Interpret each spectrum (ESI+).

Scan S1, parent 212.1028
strong (>30%): 96.068 109.076 [C6H9N2+] 153.066 [C7H9N2O2+ (piece *C(Cc1cncn1C)C(=O)O)]
medium (5-30%): 95.061 [C5H7N2+ (piece *Cc1cncn1C)] 97.074 107.060 [C6H7N2+] 110.079 124.087 [C6H10N3+] 126.103 [C6H12N3+] 135.055 [C7H7N2O+] 166.097 [C8H12N3O+] 170.092 [C7H12N3O2+] 212.103 [C9H14N3O3+ (precursor)]
weak (<5%): 68.051 83.060 125.071 150.102 154.071 168.113 [C8H14N3O+] 194.092
Assignment: [M+H]+ of C9H13N3O3, probably N-Acetyl-3-methylhistidine, CC(=O)NC(Cc1cncn1C)C(=O)O. Class: Carboxylic acids and derivatives. It comes off at 0.2 min.
Possible structures for C9H13N3O3 [M+H]+ (probability): 0.78 N-Acetyl-3-methylhistidine, CC(=O)NC(Cc1cncn1C)C(=O)O | 0.03 N-Acetyl-1-methyl-histidine, CC(=O)NC(Cc1cn(C)cn1)C(=O)O | 0.19 not listed

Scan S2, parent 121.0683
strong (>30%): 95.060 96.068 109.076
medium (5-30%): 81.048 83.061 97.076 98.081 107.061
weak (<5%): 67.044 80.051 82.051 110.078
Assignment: No annotation. It comes off at 0.2 min.

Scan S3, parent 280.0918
strong (>30%): 216.122 221.018 [C5H11NaO6P+ (piece *CCOP(=O)([O-])OCC(O)CO)] 244.118
medium (5-30%): 84.082 86.098 100.041 104.108 [C5H14NO+ choline] 112.039 [C5H6NO2+] 114.093 126.023 130.085 [C6H12NO2+] 132.077 136.076 [C8H10NO+] 148.095 154.085 [C6H13NNaO2+] 161.070 198.112 217.126 222.026 234.133 262.127 280.096
Assignment: [M+Na]+ of C8H20NO6P, probably Glycero-3-phosphocholine, C[N+](C)(C)CCOP(=O)([O-])OCC(O)CO. Class: Glycerophospholipids. It comes off at 0.3 min.
Possible structures for C8H20NO6P [M+Na]+ (probability): 0.88 Glycero-3-phosphocholine, C[N+](C)(C)CCOP(=O)([O-])OCC(O)CO | 0.12 not listed

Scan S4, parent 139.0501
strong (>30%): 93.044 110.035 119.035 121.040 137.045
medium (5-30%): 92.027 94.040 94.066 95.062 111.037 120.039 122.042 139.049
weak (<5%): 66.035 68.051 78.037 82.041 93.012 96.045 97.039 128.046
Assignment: [M+H]+ of C6H6N2O2, probably Urocanic acid, O=C(O)C=Cc1cnc[nH]1. It comes off at 0.3 min.

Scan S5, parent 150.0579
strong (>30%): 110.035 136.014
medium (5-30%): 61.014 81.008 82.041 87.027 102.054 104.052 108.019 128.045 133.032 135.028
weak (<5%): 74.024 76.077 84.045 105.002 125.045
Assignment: Best ion formula, uncertain: C5H12NO2S+. Much of the strong signal is not assigned to this ion. It comes off at 0.3 min.

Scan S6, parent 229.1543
strong (>30%): 142.086 [C7H12NO2+] 229.154 [C11H21N2O3+ (precursor)]
medium (5-30%): 70.066 [C4H8N+] 96.082 114.054 124.075 [C7H10NO+] 143.089 170.082 [C8H12NO3+]
weak (<5%): 98.061 114.090 116.071 [C5H10NO2+]
Assignment: Tentatively Tmap, CC(C(=O)N1CCCC1C(=O)[O-])[N+](C)(C)C (C11H21N2O3, [M]+). It comes off at 0.3 min.
Possible structures (probability): 0.68 Tmap, CC(C(=O)N1CCCC1C(=O)[O-])[N+](C)(C)C as [M]+ | 0.03 C[N+](C)(C)CCC(=O)N1CCCC1C(=O)O as [M]+ (in silico) | 0.29 not listed

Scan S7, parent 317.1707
strong (>30%): 317.170 [C14H25N2O6+ (precursor)]
medium (5-30%): 123.054 141.068 149.060 [C9H9O2+] 195.114 [C10H15N2O2+] 203.102 [C8H15N2O4+] 213.124 [C10H17N2O3+] 255.134 [C12H19N2O4+]
weak (<5%): 136.074 155.080 185.087 225.122 [C11H17N2O3+]
Assignment: Best ion formula, uncertain: C14H25N2O6+. A better scan would help confirm this. It comes off at 0.5 min.

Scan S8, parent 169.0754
strong (>30%): 169.076 [C11H9N2+ (precursor)]
medium (5-30%): 115.054 [C9H7+] 142.067
weak (<5%): 56.970 116.058 141.058 [C10H7N+•]
Assignment: Tentatively Norharman, c1ccc2c(c1)[nH]c1cnccc12 (C11H8N2, [M+H]+). A better scan would help confirm this. It comes off at 3.0 min.
Possible structures for C11H8N2 [M+H]+ (probability): 0.51 Norharman, c1ccc2c(c1)[nH]c1cnccc12 | 0.04 5-Carboline, c1ccc2c(c1)[nH]c1ccncc12 | 0.45 not listed

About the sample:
Source given for the study: food metagenome
Acquired on: maXis
Sample: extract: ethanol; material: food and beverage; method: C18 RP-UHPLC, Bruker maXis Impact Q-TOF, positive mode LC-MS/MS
Dataset: Global Foodomics dataset 3500
